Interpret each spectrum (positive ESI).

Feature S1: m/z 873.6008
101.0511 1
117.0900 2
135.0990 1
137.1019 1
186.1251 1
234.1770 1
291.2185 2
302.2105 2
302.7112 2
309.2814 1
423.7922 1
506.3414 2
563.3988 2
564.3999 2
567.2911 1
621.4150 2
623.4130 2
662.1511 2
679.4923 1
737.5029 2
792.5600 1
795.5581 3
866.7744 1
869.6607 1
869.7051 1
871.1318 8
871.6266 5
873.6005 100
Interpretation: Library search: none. Formula: undetermined. Fragments with one fitting formula: 135.0990 C6H15O3+. Retention 402 s.

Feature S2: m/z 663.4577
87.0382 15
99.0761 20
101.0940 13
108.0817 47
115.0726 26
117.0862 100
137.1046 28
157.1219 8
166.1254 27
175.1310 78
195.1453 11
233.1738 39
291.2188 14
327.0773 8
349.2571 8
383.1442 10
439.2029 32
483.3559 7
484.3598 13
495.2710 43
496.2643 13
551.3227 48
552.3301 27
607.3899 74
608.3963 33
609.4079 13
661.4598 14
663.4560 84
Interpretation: Ion formula C42H64O4P+; adduct and structure open. This scan alone may not settle the call. Much of the strong signal is not assigned to this ion. Retention 381 s.

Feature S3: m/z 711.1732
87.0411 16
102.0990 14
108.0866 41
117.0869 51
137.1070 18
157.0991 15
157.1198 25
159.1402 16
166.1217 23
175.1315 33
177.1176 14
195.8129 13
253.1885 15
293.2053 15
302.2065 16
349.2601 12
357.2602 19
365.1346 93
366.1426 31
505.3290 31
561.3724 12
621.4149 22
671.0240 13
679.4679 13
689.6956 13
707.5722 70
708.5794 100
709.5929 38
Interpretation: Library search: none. Formula: undetermined. Fragments with one fitting formula: 137.1070 C8H13N2+. Retention 430 s.

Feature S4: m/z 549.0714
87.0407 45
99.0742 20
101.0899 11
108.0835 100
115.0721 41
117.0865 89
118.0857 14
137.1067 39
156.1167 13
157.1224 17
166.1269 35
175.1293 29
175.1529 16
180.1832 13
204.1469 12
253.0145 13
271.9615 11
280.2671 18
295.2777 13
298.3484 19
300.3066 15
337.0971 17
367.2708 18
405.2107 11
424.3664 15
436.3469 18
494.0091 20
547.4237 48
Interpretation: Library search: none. Formula: undetermined. Fragments with one fitting formula: 157.1224 C9H17O2+, 137.1067 C8H13N2+, 118.0857 C5H12NO2+. Retention 393 s.

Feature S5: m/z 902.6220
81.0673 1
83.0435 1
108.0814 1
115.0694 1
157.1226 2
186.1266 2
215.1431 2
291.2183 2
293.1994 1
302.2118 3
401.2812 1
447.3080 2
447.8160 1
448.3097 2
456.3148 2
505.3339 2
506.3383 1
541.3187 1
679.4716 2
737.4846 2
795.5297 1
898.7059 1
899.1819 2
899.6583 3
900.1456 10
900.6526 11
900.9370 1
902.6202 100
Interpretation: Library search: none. Formula: undetermined. Fragments with one fitting formula: 157.1226 C9H17O2+, 108.0814 C7H10N+. Retention 414 s.

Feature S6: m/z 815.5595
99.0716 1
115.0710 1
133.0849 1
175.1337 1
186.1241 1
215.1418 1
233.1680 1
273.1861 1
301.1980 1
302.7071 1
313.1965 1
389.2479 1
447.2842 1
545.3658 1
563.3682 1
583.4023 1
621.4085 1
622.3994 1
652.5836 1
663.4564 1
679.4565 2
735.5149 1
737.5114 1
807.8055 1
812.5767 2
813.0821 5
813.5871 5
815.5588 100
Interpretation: Ion formula probably C46H81NaO8P+. Another ion of the same compound would help confirm this. Retention 383 s.

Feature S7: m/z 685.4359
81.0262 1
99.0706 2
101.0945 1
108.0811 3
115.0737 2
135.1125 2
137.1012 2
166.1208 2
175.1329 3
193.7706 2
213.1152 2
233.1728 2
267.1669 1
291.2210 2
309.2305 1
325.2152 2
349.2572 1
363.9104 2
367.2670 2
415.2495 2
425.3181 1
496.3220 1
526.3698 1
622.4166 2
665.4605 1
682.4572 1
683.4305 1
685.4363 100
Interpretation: Ion formula C42H63NaO4P+; adduct and structure open. Another ion of the same compound would help confirm this. Retention 384 s.

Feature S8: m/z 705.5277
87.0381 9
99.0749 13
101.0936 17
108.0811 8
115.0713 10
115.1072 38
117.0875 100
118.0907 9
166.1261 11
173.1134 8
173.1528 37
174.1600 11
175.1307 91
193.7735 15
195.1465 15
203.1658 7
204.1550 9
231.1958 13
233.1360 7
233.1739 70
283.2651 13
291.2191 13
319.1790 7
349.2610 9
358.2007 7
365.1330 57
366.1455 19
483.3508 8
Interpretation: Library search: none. Formula: undetermined. Fragments with one fitting formula: 174.1600 C8H20N3O+, 108.0811 C7H10N+. Retention 419 s.

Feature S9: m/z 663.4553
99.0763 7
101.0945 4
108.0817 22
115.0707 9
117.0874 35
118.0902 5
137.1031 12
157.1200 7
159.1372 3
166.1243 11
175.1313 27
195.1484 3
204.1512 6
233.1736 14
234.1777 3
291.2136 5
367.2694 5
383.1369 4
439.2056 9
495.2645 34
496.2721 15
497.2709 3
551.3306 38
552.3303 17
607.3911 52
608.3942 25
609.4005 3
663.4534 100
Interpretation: [M+H]+ of C42H63O4P; best candidate, uncertain: Tris(2,4-di-tert-butylphenyl)phosphate, CC(C)(C)c1ccc(OP(=O)(Oc2ccc(C(C)(C)C)cc2C(C)(C)C)Oc2ccc(C(C)(C)C)cc2C(C)(C)C)c(C(C)(C)C)c1. Retention 383 s.

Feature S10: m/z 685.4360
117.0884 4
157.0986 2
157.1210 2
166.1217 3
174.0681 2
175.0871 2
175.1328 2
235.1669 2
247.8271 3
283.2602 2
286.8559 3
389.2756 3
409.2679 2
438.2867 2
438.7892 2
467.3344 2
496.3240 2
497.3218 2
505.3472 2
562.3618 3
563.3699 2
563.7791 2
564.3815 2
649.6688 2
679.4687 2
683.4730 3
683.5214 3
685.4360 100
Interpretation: Ion formula C42H63NaO4P+; adduct and structure open. Another ion of the same compound would help confirm this. Retention 383 s.

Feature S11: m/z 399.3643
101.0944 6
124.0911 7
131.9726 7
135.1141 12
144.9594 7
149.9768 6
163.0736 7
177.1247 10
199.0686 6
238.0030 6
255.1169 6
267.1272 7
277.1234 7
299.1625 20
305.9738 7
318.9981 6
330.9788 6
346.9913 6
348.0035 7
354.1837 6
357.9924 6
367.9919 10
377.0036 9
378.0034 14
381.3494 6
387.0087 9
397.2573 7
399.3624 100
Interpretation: Ion formula probably C28H47O+. This scan alone may not settle the call. Retention 420 s.

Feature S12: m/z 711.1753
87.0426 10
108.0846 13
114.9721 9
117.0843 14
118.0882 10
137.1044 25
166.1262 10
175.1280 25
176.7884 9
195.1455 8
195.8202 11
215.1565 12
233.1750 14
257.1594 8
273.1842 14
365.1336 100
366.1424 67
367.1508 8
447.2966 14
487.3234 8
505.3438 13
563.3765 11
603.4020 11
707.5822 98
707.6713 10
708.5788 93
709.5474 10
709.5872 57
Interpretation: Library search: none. Formula: undetermined. Fragments with one fitting formula: 87.0426 C4H7O2+. Retention 425 s.

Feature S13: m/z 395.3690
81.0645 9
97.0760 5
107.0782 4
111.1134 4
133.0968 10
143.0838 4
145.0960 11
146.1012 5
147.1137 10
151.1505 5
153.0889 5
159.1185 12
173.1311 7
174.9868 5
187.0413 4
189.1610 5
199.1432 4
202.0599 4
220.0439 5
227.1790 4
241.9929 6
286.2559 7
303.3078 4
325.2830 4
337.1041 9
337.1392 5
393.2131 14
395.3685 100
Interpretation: Ion formula probably C29H47+. This scan alone may not settle the call. Retention 403 s.

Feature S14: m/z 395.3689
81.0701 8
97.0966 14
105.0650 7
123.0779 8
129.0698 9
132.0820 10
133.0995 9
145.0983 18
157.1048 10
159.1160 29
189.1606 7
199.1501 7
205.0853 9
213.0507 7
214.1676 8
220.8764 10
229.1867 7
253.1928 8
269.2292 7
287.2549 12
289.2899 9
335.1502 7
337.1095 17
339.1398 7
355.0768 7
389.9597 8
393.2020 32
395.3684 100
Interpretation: Ion formula probably C29H47+. This scan alone may not settle the call. Retention 404 s.

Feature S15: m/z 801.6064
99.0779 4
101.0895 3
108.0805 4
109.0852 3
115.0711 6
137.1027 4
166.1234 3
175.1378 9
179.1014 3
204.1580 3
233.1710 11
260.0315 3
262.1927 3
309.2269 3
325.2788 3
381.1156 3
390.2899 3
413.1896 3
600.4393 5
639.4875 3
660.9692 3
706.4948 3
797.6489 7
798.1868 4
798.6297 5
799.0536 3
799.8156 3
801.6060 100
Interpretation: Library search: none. Formula: undetermined. Fragments with one fitting formula: 108.0805 C7H10N+. Retention 403 s.

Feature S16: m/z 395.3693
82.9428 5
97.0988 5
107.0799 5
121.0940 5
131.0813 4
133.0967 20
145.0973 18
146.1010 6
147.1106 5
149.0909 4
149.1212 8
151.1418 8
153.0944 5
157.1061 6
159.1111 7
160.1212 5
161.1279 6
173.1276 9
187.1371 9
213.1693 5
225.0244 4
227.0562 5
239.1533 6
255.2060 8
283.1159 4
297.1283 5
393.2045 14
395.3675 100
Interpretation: Ion formula probably C29H47+. This scan alone may not settle the call. Retention 402 s.

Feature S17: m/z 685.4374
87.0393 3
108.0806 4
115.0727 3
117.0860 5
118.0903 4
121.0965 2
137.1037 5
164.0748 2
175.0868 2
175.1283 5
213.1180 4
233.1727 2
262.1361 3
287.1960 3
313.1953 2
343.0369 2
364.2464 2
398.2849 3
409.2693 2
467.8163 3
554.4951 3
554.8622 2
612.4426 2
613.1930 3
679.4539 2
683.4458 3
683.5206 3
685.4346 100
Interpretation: Ion formula C42H63NaO4P+; adduct and structure open. Another ion of the same compound would help confirm this. Retention 382 s.

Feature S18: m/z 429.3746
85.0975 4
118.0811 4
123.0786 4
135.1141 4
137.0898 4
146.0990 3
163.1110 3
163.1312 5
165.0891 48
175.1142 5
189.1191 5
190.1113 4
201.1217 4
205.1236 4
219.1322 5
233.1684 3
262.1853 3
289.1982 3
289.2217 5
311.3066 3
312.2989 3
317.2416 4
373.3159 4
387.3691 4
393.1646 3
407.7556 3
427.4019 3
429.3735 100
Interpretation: Ion formula C29H49O2+; adduct and structure open. This scan alone may not settle the call. Confidence 0.95. Retention 423 s.
Annotated peaks: 429.3735 = C29H49O2+ (precursor); 317.2416 = C21H33O2+; 165.0891 = C10H13O2+; 163.1110 = C11H15O+; 135.1141 = C10H15+; 123.0786 = C8H11O+

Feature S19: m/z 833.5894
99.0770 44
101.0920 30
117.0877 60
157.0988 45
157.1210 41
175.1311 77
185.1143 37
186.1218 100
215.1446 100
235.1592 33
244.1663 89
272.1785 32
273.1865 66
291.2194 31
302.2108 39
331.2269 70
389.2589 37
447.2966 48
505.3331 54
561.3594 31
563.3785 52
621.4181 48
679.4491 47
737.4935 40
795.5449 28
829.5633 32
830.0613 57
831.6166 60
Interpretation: Ion formula probably C48H83NO8P+. The selected precursor is its M+1 isotope peak. Confidence 0.59. Retention 392 s.

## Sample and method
Organism or sample type: Homo sapiens
MS platform: maXis
Clinical group: healthy
Material: skin
Dataset: DrugMetabolism
Tags: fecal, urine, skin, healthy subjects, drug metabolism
